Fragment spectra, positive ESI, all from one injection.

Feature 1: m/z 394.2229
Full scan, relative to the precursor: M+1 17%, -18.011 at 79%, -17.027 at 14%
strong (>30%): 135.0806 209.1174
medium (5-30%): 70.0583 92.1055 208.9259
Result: Tentatively Bisphenol A bis(2,3-dihydroxypropyl) ether, CC(C)(c1ccc(OCC(O)CO)cc1)c1ccc(OCC(O)CO)cc1 (C21H28O6, [M+NH4]+). RT 4.9 min. Collision energy 30.

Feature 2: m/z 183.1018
strong (>30%): 92.1056 95.0860 [C7H11+] 123.0808 [C8H11O+]
medium (5-30%): 58.9312 103.0020 141.0754
Result: Composition C10H15O3+; not identified further. This scan alone may not settle the call. Confidence 0.97. The spectrum may be mixed. RT 4.9 min. Collision energy 30.
Ranked candidates for C10H14O3 [M+H]+: 25% methyl 2,6-dimethyl-4-oxocyclohex-2-ene-1-carboxylate, COC(=O)C1C(C)=CC(=O)CC1C; 5% methyl 2,3-dimethyl-4-oxocyclohex-2-ene-1-carboxylate, COC(=O)C1CCC(=O)C(C)=C1C; 4% (1,4-dimethyl-2-oxocyclohex-3-en-1-yl) acetate, CC(=O)OC1(C)CCC(C)=CC1=O; 66% not listed

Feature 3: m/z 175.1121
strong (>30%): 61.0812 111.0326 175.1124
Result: Composition C12H15O+; not identified further. This scan alone may not settle the call. The spectrum may be mixed. RT 4.9 min. Collision energy 30.

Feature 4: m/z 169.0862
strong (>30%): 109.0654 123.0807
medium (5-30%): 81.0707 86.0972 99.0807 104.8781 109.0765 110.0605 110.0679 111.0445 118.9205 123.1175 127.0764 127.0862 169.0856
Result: Losses from the precursor: CH2O2 to 123.0807, C2H4O2 to 109.0654. Low-mass fragments fit 127.0764 C7H11O2+, 111.0445 C6H7O2+, 110.0605 C6H8NO+, 109.0765 C6H9N2+, 109.0654 C7H9O+, 99.0807 C6H11O+, 81.0707 C6H9+. The spectrum may be mixed. RT 4.9 min. Collision energy 30.

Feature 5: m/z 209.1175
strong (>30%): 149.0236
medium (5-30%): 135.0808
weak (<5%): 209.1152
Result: Composition C12H17O3+; not identified further. This scan alone may not settle the call. Some main peaks are unassigned, so the spectrum may be mixed. The spectrum may be mixed. RT 4.9 min. Collision energy 30.

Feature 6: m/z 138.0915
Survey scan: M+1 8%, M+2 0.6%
strong (>30%): 138.0915 [precursor]
weak (<5%): 96.0813 [C6H10N+] 110.0967 [C7H12N+] 110.1043
Result: Best ion formula, uncertain: C8H12NO+. Confidence 0.67. RT 4.9 min. Collision energy 30.

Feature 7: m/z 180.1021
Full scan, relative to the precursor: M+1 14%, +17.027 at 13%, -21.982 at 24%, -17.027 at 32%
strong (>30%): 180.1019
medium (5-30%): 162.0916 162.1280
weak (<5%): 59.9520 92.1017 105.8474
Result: Composition C10H14NO2+; not identified further. RT 4.9 min. Collision energy 30.

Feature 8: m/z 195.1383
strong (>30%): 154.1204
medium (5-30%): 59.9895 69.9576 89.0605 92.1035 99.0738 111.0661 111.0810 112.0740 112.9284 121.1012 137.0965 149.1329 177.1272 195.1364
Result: Best ion formula, uncertain: C12H19O2+. Some main peaks are unassigned, so the spectrum may be mixed. The spectrum may be mixed. RT 4.9 min. Collision energy 30.

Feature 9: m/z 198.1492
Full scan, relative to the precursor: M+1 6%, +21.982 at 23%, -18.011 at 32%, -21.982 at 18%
strong (>30%): 123.0806 [C8H11O+] 181.1220 198.1491 [precursor]
medium (5-30%): 64.0041 92.1065 141.0909 [C8H13O2+] 151.9077 196.1410
Result: Composition C11H20NO2+; not identified further. This scan alone may not settle the call. Confidence 0.97. RT 4.9 min. Collision energy 30.

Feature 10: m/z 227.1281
strong (>30%): 62.9828 67.0552 [C5H7+] 95.0857 [C7H11+] 121.1015 [C9H13+] 123.0808 [C8H11O+] 181.1328 195.0479
Result: Best ion formula, uncertain: C12H19O4+. Confidence 0.72. The spectrum may be mixed. RT 4.9 min. Collision energy 30.
Ranked candidates for C12H18O4 [M+H]+: 13% 3,7-Dimethyl-2E,6E-decadien-1,10-dioic acid, CC(=CC(=O)O)CCC=C(C)CCC(=O)O; 4% 1-methyl-2,6,11-trioxatricyclo[8.4.0.03,7]tetradecan-5-one, CC12CCCOC1CCC1OC(=O)CC1O2; 83% not listed

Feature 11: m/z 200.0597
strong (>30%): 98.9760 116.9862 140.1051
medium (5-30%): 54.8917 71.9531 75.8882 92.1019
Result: Probably not a sample metabolite as such: calcium adduct ion, CaC7H14NO3+. This scan alone may not settle the call. Confidence 0.77. The spectrum may be mixed. RT 4.9 min. Collision energy 30.

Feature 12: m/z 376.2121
strong (>30%): 59.0613 91.0547 [C7H7+] 116.0102 135.0812 [C9H11O+] 146.0248 148.0337 191.1061 209.1180 [C12H17O3+] 343.1499 376.2159 [precursor]
Result: Best ion formula, uncertain: C21H30NO5+. Class: Benzene and substituted derivatives. Confidence 0.85. The spectrum may be mixed. RT 4.9 min. Collision energy 30.

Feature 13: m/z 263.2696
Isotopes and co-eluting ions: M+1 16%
strong (>30%): 132.1386 [C7H18NO+]
medium (5-30%): 92.1023 119.0201 146.1538 [C8H20NO+] 164.9309 210.8699
weak (<5%): 50.9419 128.0385
Result: Best ion formula, uncertain: C14H35N2O2+. Confidence 0.83. RT 5.0 min. Collision energy 30.

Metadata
Species: Homo sapiens
Mass spectrometer: Thermo Q Exactive Orbitrap
This injection: material: melanoma cells; extract: methanol; strain: A375; method: positive ion mode, C18 reversed phase; chromatography: Reversed phase; Phenomenex Kinetex C18 (30 x 2.1mm,1.7 um)
Dataset: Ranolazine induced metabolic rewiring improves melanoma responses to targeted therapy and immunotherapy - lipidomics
